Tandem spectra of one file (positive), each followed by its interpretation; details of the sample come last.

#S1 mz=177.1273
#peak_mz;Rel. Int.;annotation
85.065;25;C5H9O+ (C7H8 lost)
91.055;48;C7H7+ (C5H10O lost)
93.070;26;C7H9+ (C5H8O lost)
95.049;10;C6H7O+ (C6H10 lost)
103.039;21;
105.070;40;C8H9+ (C4H8O lost)
107.086;28;C8H11+ (C4H6O lost)
117.070;29;C9H9+ (C3H8O lost)
119.049;63;C8H7O+ (C4H10 lost)
119.086;56;C9H11+ (C3H6O lost)
121.065;12;C8H9O+ (C4H8 lost)
131.086;67;C10H11+ (C2H6O lost)
132.089;8;
133.065;33;C9H9O+ (C3H8 lost)
133.101;51;
135.082;8;
135.117;23;C10H15+ (C2H2O lost)
147.044;174;
147.082;20;
149.060;10;
149.096;39;C10H13O+ (C2H4 lost)
159.117;98;C12H15+ (H2O lost)
160.120;17;
161.060;105;
161.098;10;
162.104;170;C11H14O+•
163.107;24;
177.127;1000;precursor
ID: Ion formula C12H17O+; adduct and structure open. Eluted at 2.8 min.

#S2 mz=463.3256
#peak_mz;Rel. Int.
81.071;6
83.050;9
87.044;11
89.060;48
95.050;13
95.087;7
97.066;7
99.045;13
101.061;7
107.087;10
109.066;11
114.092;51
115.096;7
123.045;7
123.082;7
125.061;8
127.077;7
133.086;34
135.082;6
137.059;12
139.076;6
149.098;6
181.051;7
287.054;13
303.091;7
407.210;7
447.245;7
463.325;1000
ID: Tentative composition C24H47O8+. Eluted at 2.8 min.

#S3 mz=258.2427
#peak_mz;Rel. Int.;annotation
81.070;14;C6H9+ (C9H23NO2 lost)
83.050;18;C5H7O+ (C10H25NO lost)
85.066;9;
86.061;24;C4H8NO+ (C11H24O lost)
93.070;12;C7H9+ (C8H23NO2 lost)
95.051;8;
95.086;25;C7H11+ (C8H21NO2 lost)
99.045;9;
101.060;129;C5H9O2+ (C10H23N lost)
102.065;8;
107.087;8;
109.101;12;C8H13+ (C7H19NO2 lost)
119.087;9;
125.098;10;
133.103;9;
137.098;8;
141.091;40;C8H13O2+ (C7H19N lost)
146.119;10;
155.107;13;
158.190;114;C10H24N+ (C5H8O2 lost)
159.119;8;
159.196;15;
201.164;17;
212.165;42;
212.204;21;
213.171;7;
240.163;9;
258.242;1000;precursor
ID: Ion C15H32NO2+, likely [M+H]+ of C15H31NO2; structure open. Eluted at 3.3 min.

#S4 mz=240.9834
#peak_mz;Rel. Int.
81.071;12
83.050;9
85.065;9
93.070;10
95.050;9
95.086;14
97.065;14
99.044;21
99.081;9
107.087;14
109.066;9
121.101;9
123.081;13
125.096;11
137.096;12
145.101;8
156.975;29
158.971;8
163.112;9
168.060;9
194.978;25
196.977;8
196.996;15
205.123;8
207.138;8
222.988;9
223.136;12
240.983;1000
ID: Neutral losses: CH2O2 to 194.978. No formula scored well. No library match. Eluted at 2.9 min.

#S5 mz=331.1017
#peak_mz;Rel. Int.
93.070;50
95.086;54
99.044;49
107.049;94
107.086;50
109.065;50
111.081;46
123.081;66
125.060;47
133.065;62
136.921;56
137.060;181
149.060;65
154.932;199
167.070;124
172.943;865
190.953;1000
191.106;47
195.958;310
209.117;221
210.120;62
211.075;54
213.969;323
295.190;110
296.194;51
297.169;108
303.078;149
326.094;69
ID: Fragments with one fitting formula: 123.081 C8H11O+, 107.049 C7H7O+, 95.086 C7H11+, 93.070 C7H9+. No formula scored well. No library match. Eluted at 3.4 min.

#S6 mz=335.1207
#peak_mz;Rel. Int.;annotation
81.070;41;C6H9+
85.065;40;C5H9O+
91.055;74;C7H7+
93.070;51;C7H9+
95.049;50;C6H7O+
95.086;64;C7H11+
97.065;43;C6H9O+
99.044;68;C5H7O2+
107.086;56;C8H11+
109.029;32;
109.065;48;C7H9O+
109.102;39;
111.081;33;
114.092;31;
115.076;531;C6H11O2+
116.079;46;
119.086;42;C9H11+
121.065;32;
123.081;41;C8H11O+
125.096;42;C8H13O+
127.076;39;
133.101;40;
135.080;39;
149.096;31;
181.049;86;C9H9O4+ (C3H16NaO3P lost)
221.055;1000;C6H15NaO5P+ (C6H10O2 lost)
222.058;84;
335.120;79;precursor
ID: Tentative composition C12H25NaO7P+. Eluted at 3.1 min.

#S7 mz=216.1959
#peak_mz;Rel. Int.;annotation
79.055;10;C6H7+ (C6H19NO2 lost)
81.071;11;C6H9+ (C6H17NO2 lost)
93.071;8;
95.087;14;
104.071;218;C4H10NO2+ (C8H16 lost)
105.075;8;
107.086;14;C8H11+ (C4H15NO2 lost)
113.096;29;C7H13O+ (C5H13NO lost)
123.082;8;
125.098;7;
135.117;16;C10H15+ (C2H11NO2 lost)
141.091;43;
143.087;7;
152.145;13;
153.128;13;C10H17O+ (C2H9NO lost)
157.101;14;
159.083;7;
159.117;30;
170.156;12;
187.075;13;
188.095;7;
198.149;74;
199.078;8;
199.114;7;
199.153;19;
200.131;7;
201.113;14;
216.196;1000;precursor
ID: Tentative composition C12H26NO2+. Eluted at 3.0 min.

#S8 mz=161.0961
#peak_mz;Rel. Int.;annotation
79.055;20;
80.946;28;
91.055;37;C7H7+ (C4H6O lost)
93.070;23;
98.956;23;
103.055;44;C8H7+ (C3H6O lost)
105.034;73;C7H5O+ (C4H8 lost)
105.070;111;C8H9+ (C3H4O lost)
107.086;32;
115.054;22;
116.966;121;
117.070;25;
118.065;34;
119.086;95;C9H11+ (C2H2O lost)
121.065;29;
131.049;121;C9H7O+ (C2H6 lost)
133.065;814;C9H9O+ (C2H4 lost)
133.101;24;
134.068;80;
135.080;28;
136.046;22;
137.036;26;
137.987;35;
138.986;37;
139.982;355;
143.086;31;
145.101;27;
161.096;1000;precursor
ID: Ion C11H13O+, likely [M+H]+ of C11H12O; structure open. Eluted at 2.9 min.

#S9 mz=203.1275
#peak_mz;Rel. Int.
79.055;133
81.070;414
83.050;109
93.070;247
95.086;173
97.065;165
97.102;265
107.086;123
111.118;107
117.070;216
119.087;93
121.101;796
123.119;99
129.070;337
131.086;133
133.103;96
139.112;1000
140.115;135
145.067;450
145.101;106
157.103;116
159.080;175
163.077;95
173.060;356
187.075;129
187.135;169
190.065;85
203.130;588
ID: Neutral losses: CH2O2 + H2O to 139.112. Fragments with one fitting formula: 97.102 C7H13+, 97.065 C6H9O+, 95.086 C7H11+, 83.050 C5H7O+, 81.070 C6H9+. No formula scored well. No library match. Eluted at 3.3 min.

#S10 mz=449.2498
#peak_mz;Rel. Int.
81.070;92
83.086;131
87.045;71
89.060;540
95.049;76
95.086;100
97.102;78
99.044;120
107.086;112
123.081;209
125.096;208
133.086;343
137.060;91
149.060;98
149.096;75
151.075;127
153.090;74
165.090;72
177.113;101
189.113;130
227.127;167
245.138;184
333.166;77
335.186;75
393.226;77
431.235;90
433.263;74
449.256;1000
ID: Fragments with one fitting formula: 125.096 C8H13O+, 123.081 C8H11O+, 107.086 C8H11+, 99.044 C5H7O2+, 97.102 C7H13+, 95.086 C7H11+, 95.049 C6H7O+, 89.060 C4H9O2+, 87.045 C4H7O2+, 83.086 C6H11+, 81.070 C6H9+. Commonly read as 89.060 (polyethylene glycol unit), though other structures fit. Candidate ion formulas, none certain: C23H38NaO7+ (score 0.11, explains 87%). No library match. Eluted at 3.4 min.

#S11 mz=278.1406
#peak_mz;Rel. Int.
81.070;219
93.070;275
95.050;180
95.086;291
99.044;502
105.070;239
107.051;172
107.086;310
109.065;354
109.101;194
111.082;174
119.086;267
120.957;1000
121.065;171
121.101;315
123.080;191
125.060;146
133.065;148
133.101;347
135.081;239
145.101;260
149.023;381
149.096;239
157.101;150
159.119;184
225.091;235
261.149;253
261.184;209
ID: Fragments with one fitting formula: 157.101 C12H13+, 149.096 C10H13O+, 145.101 C11H13+, 135.081 C9H11O+, 125.060 C7H9O2+, 123.080 C8H11O+, 121.101 C9H13+, 121.065 C8H9O+, 119.086 C9H11+, 109.101 C8H13+, 109.065 C7H9O+, 107.086 C8H11+, 105.070 C8H9+, 99.044 C5H7O2+, 95.086 C7H11+, 95.050 C6H7O+, 93.070 C7H9+, 81.070 C6H9+. No formula scored well. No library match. Eluted at 3.4 min.

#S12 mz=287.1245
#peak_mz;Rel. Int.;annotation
81.070;33;
83.086;111;C6H11+
89.060;53;
95.086;36;
98.985;1000;
99.044;37;
101.060;32;
101.096;143;C6H13O+ (C9H7NaO3 lost)
109.065;28;
111.081;28;
121.101;28;
123.081;45;C8H11O+ (C7H9NaO3 lost)
125.000;97;
125.060;31;
137.060;31;
141.091;93;C8H13O2+ (C7H7NaO2 lost)
142.123;65;
143.010;581;C7H4NaO2+ (C8H16O2 lost)
147.044;70;C9H7O2+ (C6H13NaO2 lost)
149.096;33;
156.102;35;
169.026;39;
181.049;105;C9H9O4+ (C6H11Na lost)
187.036;453;C9H8NaO3+ (C6H12O lost)
207.138;46;C13H19O2+ (C2HNaO2 lost)
215.125;50;
225.148;48;
243.099;64;C13H16NaO3+ (C2H4O lost)
ID: Tentative composition C15H20NaO4+. The call may need more than this one scan. Eluted at 2.5 min.

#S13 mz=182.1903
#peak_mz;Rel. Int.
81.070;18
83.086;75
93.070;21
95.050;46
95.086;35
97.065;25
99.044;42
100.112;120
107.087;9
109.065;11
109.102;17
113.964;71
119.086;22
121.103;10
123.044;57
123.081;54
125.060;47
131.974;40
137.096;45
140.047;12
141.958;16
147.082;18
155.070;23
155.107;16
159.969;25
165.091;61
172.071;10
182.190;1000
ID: Ion formula C12H24N+; adduct and structure open. Eluted at 2.5 min.

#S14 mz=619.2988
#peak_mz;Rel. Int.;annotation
89.060;18;
133.086;12;
141.089;14;
146.982;277;
203.044;69;
221.055;95;C6H15NaO5P+
321.143;1000;C12H27NaO6P+
322.147;155;
323.149;16;
437.214;29;
561.207;13;
ID: Tentative composition C24H54NaO12P2+. Eluted at 3.3 min.

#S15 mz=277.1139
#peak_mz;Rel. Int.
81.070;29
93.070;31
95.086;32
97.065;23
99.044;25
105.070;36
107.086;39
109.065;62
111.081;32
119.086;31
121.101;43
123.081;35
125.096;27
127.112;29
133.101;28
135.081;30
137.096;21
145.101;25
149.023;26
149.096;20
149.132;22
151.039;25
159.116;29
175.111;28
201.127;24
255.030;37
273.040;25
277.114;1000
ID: Fragments with one fitting formula: 137.096 C9H13O+, 119.086 C9H11+. Candidate ion formulas, none certain: C15H15F2N2O+ (score 0.18, explains 86%). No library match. Eluted at 3.2 min.

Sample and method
Listed for the study as a whole: Homo sapiens, environmental samples
Instrument: Orbitrap (Q-Exactive)
Study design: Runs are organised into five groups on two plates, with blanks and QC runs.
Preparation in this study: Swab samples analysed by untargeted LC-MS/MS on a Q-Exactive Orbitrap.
Material: swab
